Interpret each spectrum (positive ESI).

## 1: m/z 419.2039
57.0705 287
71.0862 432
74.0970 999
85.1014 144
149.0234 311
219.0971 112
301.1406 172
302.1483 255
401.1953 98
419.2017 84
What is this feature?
Best ion formula, uncertain: C21H32NaO7+. This ion alone may not settle the call. Confidence 0.87. Retention time: 6.2 min.
Annotated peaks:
- m/z 419.2017 C21H32NaO7+ (precursor)
- m/z 302.1483 C16H23NaO4+•
- m/z 301.1406 C16H22NaO4+
- m/z 149.0234 C8H5O3+
- m/z 85.1014 C6H13+
- m/z 71.0862 C5H11+
- m/z 57.0705 C4H9+

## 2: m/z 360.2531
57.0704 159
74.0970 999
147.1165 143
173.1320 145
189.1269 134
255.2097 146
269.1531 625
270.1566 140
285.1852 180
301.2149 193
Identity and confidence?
Best ion formula, uncertain: C22H34NO3+. Confidence 0.83. Retention time: 6.2 min.
Annotated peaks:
- m/z 285.1852 C19H25O2+
- m/z 189.1269 C13H17O+
- m/z 173.1320 C13H17+
- m/z 147.1165 C11H15+
- m/z 74.0970 C4H12N+
- m/z 57.0704 C4H9+

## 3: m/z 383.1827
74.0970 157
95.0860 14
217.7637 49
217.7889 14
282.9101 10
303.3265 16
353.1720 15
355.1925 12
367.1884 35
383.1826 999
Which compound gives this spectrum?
C21H28NaO5+; most likely C21H28O5 as [M+Na]+. No structure assigned. Retention time: 6.2 min.

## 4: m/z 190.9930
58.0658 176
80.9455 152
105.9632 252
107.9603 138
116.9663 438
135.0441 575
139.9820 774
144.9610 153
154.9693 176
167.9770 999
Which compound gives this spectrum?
Likely inorganic or metal-containing ion. Confidence 0.80. Retention time: 6.3 min.

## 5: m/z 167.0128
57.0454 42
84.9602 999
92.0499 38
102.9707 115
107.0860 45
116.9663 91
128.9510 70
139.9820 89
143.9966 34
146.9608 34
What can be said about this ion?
Likely inorganic or metal-containing ion. A better scan would help confirm this. Confidence 0.78. Retention time: 6.3 min.

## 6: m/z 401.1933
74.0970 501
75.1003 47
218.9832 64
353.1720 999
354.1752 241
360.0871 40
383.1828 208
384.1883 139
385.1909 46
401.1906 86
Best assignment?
Best ion formula, uncertain: C21H30NaO6+. Confidence 0.66. Retention time: 6.3 min.
Annotated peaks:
- m/z 401.1906 C21H30NaO6+ (precursor)
- m/z 383.1828 C21H28NaO5+
- m/z 353.1720 C20H26NaO4+

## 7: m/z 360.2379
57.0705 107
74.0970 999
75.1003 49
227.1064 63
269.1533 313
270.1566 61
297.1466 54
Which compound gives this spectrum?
Best ion formula, uncertain: C18H34NO6+. A better scan would help confirm this. Confidence 0.75. Retention time: 6.3 min.
Annotated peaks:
- m/z 74.0970 C4H12N+
- m/z 57.0705 C4H9+

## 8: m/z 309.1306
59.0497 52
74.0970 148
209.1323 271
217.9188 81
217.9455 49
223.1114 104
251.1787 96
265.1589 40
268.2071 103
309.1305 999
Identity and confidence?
Best ion formula, uncertain: C12H17N6O4+. This spectrum alone may not be enough to confirm it. Retention time: 6.3 min.

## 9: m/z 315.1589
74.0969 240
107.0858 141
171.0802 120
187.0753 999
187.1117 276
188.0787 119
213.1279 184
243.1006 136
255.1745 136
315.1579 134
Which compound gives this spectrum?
Tentatively CC(=O)c1ccc2c(c1)C(=O)CC1C(C)(C(=O)O)CCCC21C (C19H22O4, [M+H]+). Confidence 0.65. Retention time: 6.3 min.
Annotated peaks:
- m/z 315.1579 C19H23O4+ (precursor)
- m/z 213.1279 C15H17O+
- m/z 187.1117 C13H15O+
- m/z 187.0753 C12H11O2+
- m/z 171.0802 C12H11O+
- m/z 107.0858 C8H11+
Possible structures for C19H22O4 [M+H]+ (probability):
- CC(=O)c1ccc2c(c1)C(=O)CC1C(C)(C(=O)O)CCCC21C: 65%
- Cc1cc2c(cc1C(=O)O)C1(C)CCC(=O)C(C)(C)C1CC2=O: 8%
- Cc1cc2c(cc1C(=O)O)C(=O)CC1C(C)(C)C(=O)CCC21C: 4%
- other: 23%

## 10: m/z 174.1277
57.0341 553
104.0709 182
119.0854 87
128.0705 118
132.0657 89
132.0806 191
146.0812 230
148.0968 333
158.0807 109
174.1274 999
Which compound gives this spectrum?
Best ion formula, uncertain: C12H16N+. Some main peaks are unassigned, so the spectrum may be mixed. Retention time: 6.3 min.

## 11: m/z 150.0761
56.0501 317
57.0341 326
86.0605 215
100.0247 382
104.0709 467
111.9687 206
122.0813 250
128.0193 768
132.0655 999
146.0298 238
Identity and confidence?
C5H12NO4+; most likely C5H11NO4 as [M+H]+. No structure assigned. Retention time: 6.3 min.

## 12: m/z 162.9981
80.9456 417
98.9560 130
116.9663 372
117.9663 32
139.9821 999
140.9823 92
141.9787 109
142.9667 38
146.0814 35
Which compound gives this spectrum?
Likely inorganic or metal-containing ion. Confidence 0.80. Retention time: 6.4 min.

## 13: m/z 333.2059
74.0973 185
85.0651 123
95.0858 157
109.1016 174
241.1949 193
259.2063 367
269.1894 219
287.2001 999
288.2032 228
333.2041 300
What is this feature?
C20H29O4+; most likely C20H28O4 as [M+H]+. No structure assigned. Class: Prenol lipids. Confidence 0.84. Retention time: 6.4 min.
Annotated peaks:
- m/z 333.2041 C20H29O4+ (precursor)
- m/z 287.2001 C19H27O2+
- m/z 259.2063 C18H27O+
- m/z 241.1949 C18H25+
- m/z 109.1016 C8H13+
- m/z 95.0858 C7H11+
- m/z 85.0651 C5H9O+

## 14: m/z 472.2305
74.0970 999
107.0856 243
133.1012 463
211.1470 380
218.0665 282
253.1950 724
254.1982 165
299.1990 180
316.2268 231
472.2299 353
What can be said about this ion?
Low-mass fragments fit 107.0856 C8H11+. No formula scored well. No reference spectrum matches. Retention time: 6.4 min.

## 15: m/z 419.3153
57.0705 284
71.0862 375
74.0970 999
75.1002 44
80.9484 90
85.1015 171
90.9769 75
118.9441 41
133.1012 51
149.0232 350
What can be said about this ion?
The ion is C26H43O4+. Confidence 1.00. Retention time: 6.4 min.
Annotated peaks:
- m/z 149.0232 C8H5O3+
- m/z 85.1015 C6H13+
- m/z 71.0862 C5H11+
- m/z 57.0705 C4H9+

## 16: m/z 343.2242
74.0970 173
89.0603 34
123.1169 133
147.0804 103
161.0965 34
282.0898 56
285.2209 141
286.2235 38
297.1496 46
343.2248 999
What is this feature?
C20H32NaO3+; most likely C20H32O3 as [M+Na]+. No structure assigned. This ion alone may not settle the call. Confidence 0.83. Retention time: 6.4 min.
Annotated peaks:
- m/z 343.2248 C20H32NaO3+ (precursor)
- m/z 285.2209 C20H29O+
- m/z 161.0965 C11H13O+
- m/z 147.0804 C10H11O+
- m/z 123.1169 C9H15+

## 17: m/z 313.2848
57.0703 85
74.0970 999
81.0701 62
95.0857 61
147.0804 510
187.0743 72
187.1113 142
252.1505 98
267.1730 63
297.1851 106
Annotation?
Best ion formula, uncertain: C18H37N2O2+. This ion alone may not settle the call. Confidence 0.86. Retention time: 6.5 min.
Annotated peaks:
- m/z 147.0804 C10H11O+
- m/z 95.0857 C7H11+
- m/z 81.0701 C6H9+
- m/z 74.0970 C4H12N+
- m/z 57.0703 C4H9+

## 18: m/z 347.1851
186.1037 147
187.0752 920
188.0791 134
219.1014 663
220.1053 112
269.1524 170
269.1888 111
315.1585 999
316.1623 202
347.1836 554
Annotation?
Precursor loses CH4O to 315.1585. No formula scored well. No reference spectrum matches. Retention time: 6.5 min.

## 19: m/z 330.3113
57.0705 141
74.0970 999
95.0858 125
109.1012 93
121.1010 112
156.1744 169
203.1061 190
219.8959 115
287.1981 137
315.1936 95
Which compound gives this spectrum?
Low-mass fragments fit 109.1012 C8H13+, 95.0858 C7H11+, 74.0970 C4H12N+. Formula candidates: C18H40N3O2+ (score 0.27, explains 52%). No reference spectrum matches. Retention time: 6.5 min.

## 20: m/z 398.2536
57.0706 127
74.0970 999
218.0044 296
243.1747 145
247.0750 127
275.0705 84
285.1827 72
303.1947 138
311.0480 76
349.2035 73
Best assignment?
Best ion formula, uncertain: C21H36NO6+. Confidence 0.78. Retention time: 6.5 min.
Annotated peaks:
- m/z 74.0970 C4H12N+
- m/z 57.0706 C4H9+

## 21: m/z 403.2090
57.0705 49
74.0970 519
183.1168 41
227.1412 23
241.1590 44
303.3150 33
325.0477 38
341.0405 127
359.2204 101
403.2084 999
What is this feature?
The ion is C21H32NaO6+. A better scan would help confirm this. Retention time: 6.5 min.

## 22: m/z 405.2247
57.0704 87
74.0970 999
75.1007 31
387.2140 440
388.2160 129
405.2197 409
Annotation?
C21H34NaO6+; most likely C21H34O6 as [M+Na]+. No structure assigned. Some main peaks are unassigned, so the spectrum may be mixed. Retention time: 6.6 min.

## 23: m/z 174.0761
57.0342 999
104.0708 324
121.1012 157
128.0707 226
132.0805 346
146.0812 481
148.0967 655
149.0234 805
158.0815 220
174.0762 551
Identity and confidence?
The ion is C7H12NO4+. Retention time: 6.6 min.

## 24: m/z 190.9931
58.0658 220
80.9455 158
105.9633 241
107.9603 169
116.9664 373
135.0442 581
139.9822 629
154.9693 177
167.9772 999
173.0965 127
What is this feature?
Likely inorganic or metal-containing ion. Confidence 0.80. Retention time: 6.6 min.

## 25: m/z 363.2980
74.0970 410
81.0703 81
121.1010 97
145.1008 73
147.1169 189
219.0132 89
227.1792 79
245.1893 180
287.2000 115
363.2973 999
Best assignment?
Tentatively the lipid FA 18:1;O amide of ethylenediamine (C20H40N2O2, [M+Na]+). This ion alone may not settle the call. Confidence 0.57. Retention time: 6.7 min.
Annotated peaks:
- m/z 363.2973 C20H40N2NaO2+ (precursor)
- m/z 147.1169 C11H15+
- m/z 145.1008 C11H13+
- m/z 81.0703 C6H9+
- m/z 74.0970 C4H12N+

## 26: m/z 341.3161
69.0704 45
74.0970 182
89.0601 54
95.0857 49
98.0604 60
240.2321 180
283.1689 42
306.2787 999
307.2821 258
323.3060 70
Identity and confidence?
Tentatively the lipid FA 18:1;O amide of ethylenediamine (C20H40N2O2, [M+H]+). Confidence 0.60. Retention time: 6.7 min.
Annotated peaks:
- m/z 323.3060 C20H39N2O+
- m/z 306.2787 C20H36NO+
- m/z 240.2321 C15H30NO+
- m/z 98.0604 C5H8NO+
- m/z 95.0857 C7H11+
- m/z 74.0970 C4H12N+
- m/z 69.0704 C5H9+

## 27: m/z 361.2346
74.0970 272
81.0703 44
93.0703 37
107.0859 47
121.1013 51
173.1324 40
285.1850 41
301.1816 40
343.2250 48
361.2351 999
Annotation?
C20H34NaO4+; most likely C20H34O4 as [M+Na]+. No structure assigned. A better scan would help confirm this. Confidence 0.90. Retention time: 6.7 min.
Annotated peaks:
- m/z 361.2351 C20H34NaO4+ (precursor)
- m/z 343.2250 C20H32NaO3+
- m/z 173.1324 C13H17+
- m/z 107.0859 C8H11+
- m/z 93.0703 C7H9+
- m/z 81.0703 C6H9+

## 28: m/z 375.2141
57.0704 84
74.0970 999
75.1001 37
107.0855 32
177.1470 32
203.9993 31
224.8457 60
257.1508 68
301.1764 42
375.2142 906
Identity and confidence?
The ion is C20H32NaO5+. A better scan would help confirm this. Some main peaks are unassigned, so the spectrum may be mixed. Retention time: 6.7 min.

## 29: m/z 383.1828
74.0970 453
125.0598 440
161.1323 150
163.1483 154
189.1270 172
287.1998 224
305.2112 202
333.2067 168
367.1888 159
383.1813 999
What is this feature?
C21H28NaO5+; most likely C21H28O5 as [M+Na]+. No structure assigned. Confidence 0.77. Retention time: 6.7 min.
Annotated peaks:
- m/z 383.1813 C21H28NaO5+ (precursor)
- m/z 189.1270 C13H17O+
- m/z 163.1483 C12H19+
- m/z 161.1323 C12H17+
- m/z 125.0598 C7H9O2+
Possible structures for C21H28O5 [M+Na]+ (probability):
- Cortisone, CC12CCC(=O)C=C1CCC1C2C(=O)CC2(C)C1CCC2(O)C(=O)CO: 7%
- COC(=O)C1(C)CCCC23COC4C5OC(=O)C=C5C(C)C(CCC12)C43: 4%
- aldosterone hemiacetal, CC12CCC(=O)C=C1CCC1C2C2CC3(C(O)O2)C(C(=O)CO)CCC13: 3%
- other: 86%

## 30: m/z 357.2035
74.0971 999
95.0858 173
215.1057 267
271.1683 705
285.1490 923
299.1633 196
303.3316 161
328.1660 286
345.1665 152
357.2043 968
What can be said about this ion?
The ion is C20H30NaO4+. A better scan would help confirm this. Retention time: 6.7 min.

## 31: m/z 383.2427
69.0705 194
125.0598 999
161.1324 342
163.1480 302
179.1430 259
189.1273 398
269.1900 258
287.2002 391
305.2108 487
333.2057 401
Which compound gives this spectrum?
C21H35O6+; most likely C21H34O6 as [M+H]+. No structure assigned. Confidence 0.88. Retention time: 6.7 min.
Annotated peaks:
- m/z 333.2057 C20H29O4+
- m/z 305.2108 C19H29O3+
- m/z 287.2002 C19H27O2+
- m/z 269.1900 C19H25O+
- m/z 189.1273 C13H17O+
- m/z 179.1430 C12H19O+
- m/z 163.1480 C12H19+
- m/z 161.1324 C12H17+
- m/z 125.0598 C7H9O2+
- m/z 69.0705 C5H9+

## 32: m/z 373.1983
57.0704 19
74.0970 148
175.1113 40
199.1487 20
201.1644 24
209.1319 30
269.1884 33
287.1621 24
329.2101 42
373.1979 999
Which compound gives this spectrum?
C20H30NaO5+; most likely C20H30O5 as [M+Na]+. No structure assigned. A better scan would help confirm this. Confidence 0.88. Retention time: 6.7 min.
Annotated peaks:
- m/z 373.1979 C20H30NaO5+ (precursor)
- m/z 329.2101 C19H30NaO3+
- m/z 287.1621 C16H24NaO3+
- m/z 269.1884 C17H26NaO+
- m/z 201.1644 C15H21+
- m/z 199.1487 C15H19+
- m/z 175.1113 C12H15O+
- m/z 57.0704 C4H9+

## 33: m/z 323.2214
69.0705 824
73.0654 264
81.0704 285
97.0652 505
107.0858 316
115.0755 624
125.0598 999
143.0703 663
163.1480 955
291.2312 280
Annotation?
Best ion formula, uncertain: C19H31O4+. Confidence 0.76. Retention time: 6.8 min.
Annotated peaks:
- m/z 163.1480 C12H19+
- m/z 143.0703 C7H11O3+
- m/z 125.0598 C7H9O2+
- m/z 115.0755 C6H11O2+
- m/z 107.0858 C8H11+
- m/z 97.0652 C6H9O+
- m/z 81.0704 C6H9+
- m/z 73.0654 C4H9O+
- m/z 69.0705 C5H9+

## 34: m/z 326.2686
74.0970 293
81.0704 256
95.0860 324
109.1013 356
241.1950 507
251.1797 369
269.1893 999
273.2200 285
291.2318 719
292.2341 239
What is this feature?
Best ion formula, uncertain: C19H36NO3+. Confidence 0.81. Retention time: 6.8 min.
Annotated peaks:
- m/z 291.2318 C19H31O2+
- m/z 241.1950 C18H25+
- m/z 109.1013 C8H13+
- m/z 95.0860 C7H11+
- m/z 81.0704 C6H9+
- m/z 74.0970 C4H12N+

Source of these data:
Source given for the study: environmental samples
Acquired on: Q Exactive HF
Preparation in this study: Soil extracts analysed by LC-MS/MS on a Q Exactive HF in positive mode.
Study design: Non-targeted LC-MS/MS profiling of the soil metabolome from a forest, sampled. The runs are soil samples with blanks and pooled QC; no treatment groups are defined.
Material: forest soil
Setting: forest
Method: positive mode LC-MS/MS, Q Exactive HF
Title: Tuebingen Forest Soil Meta-Metabolome
Accession: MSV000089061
